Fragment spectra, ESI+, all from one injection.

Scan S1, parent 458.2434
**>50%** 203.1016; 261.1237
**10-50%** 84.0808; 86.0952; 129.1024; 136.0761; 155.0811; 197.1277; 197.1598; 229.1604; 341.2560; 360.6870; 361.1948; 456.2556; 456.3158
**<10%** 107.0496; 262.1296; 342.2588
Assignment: By mass alone: 136.0761 C8H10NO+, 129.1024 C6H13N2O+, 107.0496 C7H7O+, 86.0952 C5H12N+, 84.0808 C5H10N+. No confident formula. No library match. Elutes at 93 s.

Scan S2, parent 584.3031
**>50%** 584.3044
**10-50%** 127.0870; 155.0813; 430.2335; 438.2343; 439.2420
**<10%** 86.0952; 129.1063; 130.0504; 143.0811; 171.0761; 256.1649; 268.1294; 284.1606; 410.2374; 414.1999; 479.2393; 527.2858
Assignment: Likely formula C25H41N7O9 ([M+H]+, ion C25H42N7O9+). Estimated probability 0.77. Elutes at 89 s.
Fragment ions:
86.0952 C5H12N+
127.0870 C6H11N2O+
130.0504 C5H8NO3+
143.0811 C6H11N2O2+
155.0813 C7H11N2O2+
171.0761 C7H11N2O3+
256.1649 C12H22N3O3+
430.2335 C23H32N3O5+
438.2343 C20H32N5O6+
584.3044 C25H42N7O9+ precursor

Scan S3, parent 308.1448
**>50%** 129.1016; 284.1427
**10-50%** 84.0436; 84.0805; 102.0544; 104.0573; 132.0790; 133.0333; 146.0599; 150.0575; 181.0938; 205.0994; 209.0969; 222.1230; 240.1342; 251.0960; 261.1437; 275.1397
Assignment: By mass alone: 102.0544 C4H8NO2+, 84.0805 C5H10N+, 84.0436 C4H6NO+. No confident formula. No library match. Elutes at 91 s.

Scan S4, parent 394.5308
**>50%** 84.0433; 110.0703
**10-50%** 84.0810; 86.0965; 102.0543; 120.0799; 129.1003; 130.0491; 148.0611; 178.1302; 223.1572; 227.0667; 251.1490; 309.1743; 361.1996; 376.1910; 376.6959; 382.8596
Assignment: By mass alone: 130.0491 C5H8NO3+, 120.0799 C8H10N+, 102.0543 C4H8NO2+, 86.0965 C5H12N+, 84.0810 C5H10N+. No confident formula. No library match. Elutes at 76 s.

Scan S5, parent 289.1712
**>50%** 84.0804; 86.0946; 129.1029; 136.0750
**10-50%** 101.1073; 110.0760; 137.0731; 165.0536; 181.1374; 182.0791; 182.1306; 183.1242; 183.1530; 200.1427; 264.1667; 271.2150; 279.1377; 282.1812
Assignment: By mass alone: 129.1029 C6H13N2O+, 101.1073 C5H13N2+, 84.0804 C5H10N+. No confident formula. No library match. Elutes at 89 s.

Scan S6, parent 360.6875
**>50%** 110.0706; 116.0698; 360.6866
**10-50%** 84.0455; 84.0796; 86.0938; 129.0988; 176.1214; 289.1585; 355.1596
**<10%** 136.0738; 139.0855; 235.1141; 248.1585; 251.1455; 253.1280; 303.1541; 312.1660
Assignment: By mass alone: 116.0698 C5H10NO2+, 84.0796 C5H10N+. No confident formula. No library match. Elutes at 84 s.

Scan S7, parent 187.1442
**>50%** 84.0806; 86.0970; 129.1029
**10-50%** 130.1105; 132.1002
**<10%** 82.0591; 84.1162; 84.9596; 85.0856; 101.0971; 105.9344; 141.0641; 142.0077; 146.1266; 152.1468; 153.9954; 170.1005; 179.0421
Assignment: Likely formula C9H18N2O2 ([M+H]+, ion C9H19N2O2+). This scan alone may not settle the call. Estimated probability 0.76. Elutes at 77 s.
Fragment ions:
84.0806 C5H10N+
86.0970 C5H12N+
129.1029 C6H13N2O+
132.1002 C6H14NO2+

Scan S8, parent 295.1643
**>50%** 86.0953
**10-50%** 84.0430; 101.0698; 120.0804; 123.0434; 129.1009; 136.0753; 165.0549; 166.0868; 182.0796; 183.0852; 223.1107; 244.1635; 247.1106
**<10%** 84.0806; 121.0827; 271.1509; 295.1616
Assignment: [M+H]+ of C15H22N2O4; probably H-Leu-Tyr-OH, CC(C)CC(N)C(=O)NC(Cc1ccc(O)cc1)C(=O)O or a near isomer. Class: Carboxylic acids and derivatives. Estimated probability 0.77. Elutes at 68 s.
Fragment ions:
84.0430 C4H6NO+
84.0806 C5H10N+
86.0953 C5H12N+
101.0698 C4H9N2O+
120.0804 C8H10N+
123.0434 C7H7O2+
129.1009 C6H13N2O+
136.0753 C8H10NO+
165.0549 C9H9O3+
166.0868 C9H12NO2+
182.0796 C9H12NO3+
295.1616 C15H23N2O4+ precursor
Chance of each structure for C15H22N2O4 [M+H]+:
H-Leu-Tyr-OH, CC(C)CC(N)C(=O)NC(Cc1ccc(O)cc1)C(=O)O 32%
Ile-Tyr, CCC(C)C(N)C(=O)NC(Cc1ccc(O)cc1)C(=O)O 11%
something else 57%

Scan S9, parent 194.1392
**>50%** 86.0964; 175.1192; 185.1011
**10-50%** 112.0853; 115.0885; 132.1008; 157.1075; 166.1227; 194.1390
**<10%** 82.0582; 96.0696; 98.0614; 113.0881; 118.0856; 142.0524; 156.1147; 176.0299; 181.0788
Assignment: Likely formula C8H19NO4 ([M+H]+, ion C8H20NO4+). This scan alone may not settle the call. Estimated probability 0.73. Elutes at 75 s.
Fragment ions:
86.0964 C5H12N+
118.0856 C5H12NO2+
132.1008 C6H14NO2+
194.1390 C8H20NO4+ precursor

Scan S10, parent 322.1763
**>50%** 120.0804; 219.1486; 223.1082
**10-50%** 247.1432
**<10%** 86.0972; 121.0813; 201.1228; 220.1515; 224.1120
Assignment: [M+H]+ of C16H23N3O4; probably Val-Phe-Gly, CC(C)C(N)C(=O)NC(Cc1ccccc1)C(=O)NCC(=O)O or a near isomer. Estimated probability 0.78. Elutes at 74 s.
Fragment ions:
86.0972 C5H12N+
120.0804 C8H10N+
201.1228 C9H17N2O3+
219.1486 C13H19N2O+
223.1082 C11H15N2O3+
247.1432 C14H19N2O2+
Chance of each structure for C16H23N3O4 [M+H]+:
Val-Phe-Gly, CC(C)C(N)C(=O)NC(Cc1ccccc1)C(=O)NCC(=O)O 78%
something else 22%

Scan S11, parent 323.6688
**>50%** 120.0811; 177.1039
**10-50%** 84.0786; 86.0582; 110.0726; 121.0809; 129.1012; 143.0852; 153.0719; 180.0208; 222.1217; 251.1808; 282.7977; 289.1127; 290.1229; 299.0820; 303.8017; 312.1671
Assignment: By mass alone: 120.0811 C8H10N+. No confident formula. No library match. Elutes at 97 s.

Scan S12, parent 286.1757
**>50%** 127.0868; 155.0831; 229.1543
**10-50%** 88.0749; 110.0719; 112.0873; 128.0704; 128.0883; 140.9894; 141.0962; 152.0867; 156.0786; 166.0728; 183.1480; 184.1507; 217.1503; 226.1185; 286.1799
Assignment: Likely formula C13H23N3O4 ([M+H]+, ion C13H24N3O4+). Estimated probability 0.90. Elutes at 71 s.
Fragment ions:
88.0749 C4H10NO+
110.0719 C5H8N3+
112.0873 C5H10N3+
127.0868 C6H11N2O+
128.0704 C6H10NO2+
166.0728 C8H10N2O2+•
183.1480 C10H19N2O+
226.1185 C10H16N3O3+
229.1543 C11H21N2O3+
Chance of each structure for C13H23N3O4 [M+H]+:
Gly-Pro-Leu, CC(C)CC(NC(=O)C1CCCN1C(=O)CN)C(=O)O 30%
Gly-Pro-Ile, CCC(C)C(NC(=O)C1CCCN1C(=O)CN)C(=O)O 26%
something else 44%

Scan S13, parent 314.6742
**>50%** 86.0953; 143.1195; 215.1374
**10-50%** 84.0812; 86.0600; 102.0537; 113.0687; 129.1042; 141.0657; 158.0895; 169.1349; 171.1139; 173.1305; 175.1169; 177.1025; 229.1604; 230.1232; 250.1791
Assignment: By mass alone: 102.0537 C4H8NO2+, 86.0953 C5H12N+, 86.0600 C4H8NO+, 84.0812 C5H10N+. No confident formula. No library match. Elutes at 69 s.

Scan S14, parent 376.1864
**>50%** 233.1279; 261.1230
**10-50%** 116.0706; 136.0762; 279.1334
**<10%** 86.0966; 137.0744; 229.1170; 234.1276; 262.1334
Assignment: [M+H]+ of C19H25N3O5; probably Pro-Tyr-Pro, O=C(NC(Cc1ccc(O)cc1)C(=O)N1CCCC1C(=O)O)C1CCCN1 or a near isomer. Estimated probability 0.72. Elutes at 69 s.
Fragment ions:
116.0706 C5H10NO2+
136.0762 C8H10NO+
229.1170 C10H17N2O4+
233.1279 C13H17N2O2+
234.1276 C17H16N+
261.1230 C14H17N2O3+
262.1334 C17H16N3+
279.1334 C14H19N2O4+
Chance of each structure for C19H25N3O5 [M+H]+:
Pro-Tyr-Pro, O=C(NC(Cc1ccc(O)cc1)C(=O)N1CCCC1C(=O)O)C1CCCN1 72%
something else 28%

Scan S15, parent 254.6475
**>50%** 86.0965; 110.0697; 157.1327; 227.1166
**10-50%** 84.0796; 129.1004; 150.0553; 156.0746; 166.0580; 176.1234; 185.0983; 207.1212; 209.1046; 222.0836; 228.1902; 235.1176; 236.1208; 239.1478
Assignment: No confident formula. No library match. Elutes at 75 s.

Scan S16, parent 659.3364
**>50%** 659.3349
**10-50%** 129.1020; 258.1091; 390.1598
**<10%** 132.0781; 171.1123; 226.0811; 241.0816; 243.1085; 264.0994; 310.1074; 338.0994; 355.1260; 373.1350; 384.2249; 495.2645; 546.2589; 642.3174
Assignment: Likely formula C27H46N8O11 ([M+H]+, ion C27H47N8O11+). Class: Polypeptides. This scan alone may not settle the call. Estimated probability 0.85. Elutes at 99 s.
Fragment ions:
129.1020 C6H13N2O+
171.1123 C8H15N2O2+
373.1350 C14H21N4O8+
390.1598 C14H24N5O8+
546.2589 C22H38N6O10+•
659.3349 C27H47N8O11+ precursor

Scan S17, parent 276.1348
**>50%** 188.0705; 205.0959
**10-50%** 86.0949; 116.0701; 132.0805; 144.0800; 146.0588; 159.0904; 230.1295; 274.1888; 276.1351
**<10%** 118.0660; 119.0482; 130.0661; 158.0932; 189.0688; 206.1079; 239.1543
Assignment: [M+H]+ of C14H17N3O3; a weak lead is Alanyl-tryptophan, CC(N)C(=O)NC(Cc1c[nH]c2ccccc12)C(=O)O or something close to it. Class: Carboxylic acids and derivatives. Estimated probability 0.55. Elutes at 86 s.
Fragment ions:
116.0701 C5H10NO2+
119.0482 C8H7O+
132.0805 C9H10N+
144.0800 C10H10N+
146.0588 C9H8NO+
159.0904 C10H11N2+
188.0705 C11H10NO2+
205.0959 C11H13N2O2+
230.1295 C13H16N3O+
276.1351 C14H18N3O3+ precursor
Chance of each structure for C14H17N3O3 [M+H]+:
Alanyl-tryptophan, CC(N)C(=O)NC(Cc1c[nH]c2ccccc12)C(=O)O 55%
CNCC(=O)NC(Cc1c[nH]c2ccccc12)C(=O)O 4%
something else 41%

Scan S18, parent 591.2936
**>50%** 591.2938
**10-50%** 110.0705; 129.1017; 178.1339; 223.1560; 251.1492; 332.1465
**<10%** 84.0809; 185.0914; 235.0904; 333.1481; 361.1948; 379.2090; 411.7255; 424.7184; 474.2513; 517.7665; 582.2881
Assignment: By mass alone: 84.0809 C5H10N+. No confident formula. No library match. Elutes at 78 s.

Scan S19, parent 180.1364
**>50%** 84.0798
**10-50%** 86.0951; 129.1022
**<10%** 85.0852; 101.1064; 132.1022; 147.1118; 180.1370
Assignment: By mass alone: 132.1022 C6H14NO2+, 86.0951 C5H12N+, 84.0798 C5H10N+. No confident formula. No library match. Elutes at 69 s.

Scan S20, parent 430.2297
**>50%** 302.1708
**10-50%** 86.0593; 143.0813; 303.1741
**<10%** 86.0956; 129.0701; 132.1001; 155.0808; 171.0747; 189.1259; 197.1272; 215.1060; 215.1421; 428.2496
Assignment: Likely formula C18H31N5O7 ([M+H]+, ion C18H32N5O7+). This scan alone may not settle the call. Estimated probability 0.93. Elutes at 84 s.
Fragment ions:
86.0593 C4H8NO+
143.0813 C6H11N2O2+
189.1259 C13H17O+
215.1421 C15H19O+
302.1708 C13H24N3O5+
Chance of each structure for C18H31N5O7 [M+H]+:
CC(C)CC(NC(=O)CN)C(=O)N1CC(O)CC1C(=O)NCC(=O)NC(C)C(=O)O (in silico) 8%
CCC(C)C(NC(=O)CN)C(=O)N1CC(O)CC1C(=O)NCC(=O)NC(C)C(=O)O (in silico) 3%
something else 89%

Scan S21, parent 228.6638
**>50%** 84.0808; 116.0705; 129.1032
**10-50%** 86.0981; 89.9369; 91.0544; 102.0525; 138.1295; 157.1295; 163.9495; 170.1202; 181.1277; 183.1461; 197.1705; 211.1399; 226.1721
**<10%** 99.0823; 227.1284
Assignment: No confident formula. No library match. Elutes at 94 s.

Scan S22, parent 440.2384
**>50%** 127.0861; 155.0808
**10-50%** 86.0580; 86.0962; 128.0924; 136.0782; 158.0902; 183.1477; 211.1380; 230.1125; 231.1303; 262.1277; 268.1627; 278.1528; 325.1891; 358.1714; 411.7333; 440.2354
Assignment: By mass alone: 86.0962 C5H12N+. No confident formula. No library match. Elutes at 85 s.

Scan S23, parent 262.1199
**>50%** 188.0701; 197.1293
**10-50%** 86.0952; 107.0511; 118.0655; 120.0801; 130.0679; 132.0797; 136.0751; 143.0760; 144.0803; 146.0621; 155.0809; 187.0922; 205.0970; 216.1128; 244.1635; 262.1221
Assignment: The ion is C13H16N3O3+. Class: Carboxylic acids and derivatives. Estimated probability 0.93. Elutes at 82 s.
Fragment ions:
86.0952 C5H12N+
118.0655 C8H8N+
120.0801 C8H10N+
132.0797 C9H10N+
136.0751 C8H10NO+
144.0803 C10H10N+
155.0809 C7H11N2O2+
188.0701 C11H10NO2+
205.0970 C11H13N2O2+
216.1128 C12H14N3O+

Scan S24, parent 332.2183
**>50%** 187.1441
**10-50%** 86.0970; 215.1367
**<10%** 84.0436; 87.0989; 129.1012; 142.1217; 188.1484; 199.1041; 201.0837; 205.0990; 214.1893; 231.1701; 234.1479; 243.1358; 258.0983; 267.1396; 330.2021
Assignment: Likely formula C15H29N3O5 ([M+H]+, ion C15H30N3O5+). Estimated probability 0.89. Elutes at 97 s.
Fragment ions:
84.0436 C4H6NO+
86.0970 C5H12N+
129.1012 C6H13N2O+
142.1217 C8H16NO+
187.1441 C9H19N2O2+
215.1367 C10H19N2O3+
231.1701 C11H23N2O3+

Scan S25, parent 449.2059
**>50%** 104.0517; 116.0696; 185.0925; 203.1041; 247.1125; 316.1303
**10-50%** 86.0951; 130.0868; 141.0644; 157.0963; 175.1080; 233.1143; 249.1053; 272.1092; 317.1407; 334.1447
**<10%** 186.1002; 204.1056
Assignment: [M+H]+ of C18H32N4O7S; probably CSCCC(NC(=O)C(NC(=O)C(N)C(C)O)C(C)O)C(=O)N1CCCC1C(=O)O or a near isomer. Class: Carboxylic acids and derivatives. Estimated probability 0.77. Elutes at 98 s.
Fragment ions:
86.0951 C5H12N+
104.0517 C4H10NS+
116.0696 C5H10NO2+
130.0868 C6H12NO2+
141.0644 C6H9N2O2+
157.0963 C7H13N2O2+
175.1080 C7H15N2O3+
185.0925 C8H13N2O3+
203.1041 C11H13N3O+•
233.1143 C12H15N3O2+•
247.1125 C15H19OS+
249.1053 C9H17N2O6+
272.1092 C16H18NOS+
Chance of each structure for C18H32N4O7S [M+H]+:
CSCCC(NC(=O)C(NC(=O)C(N)C(C)O)C(C)O)C(=O)N1CCCC1C(=O)O 77%
something else 23%

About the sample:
MS platform: maXis
Method: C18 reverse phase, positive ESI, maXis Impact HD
Run type: blank
Data set: HMP cultures full set
Tags: bacteria, cultures, gut
Repository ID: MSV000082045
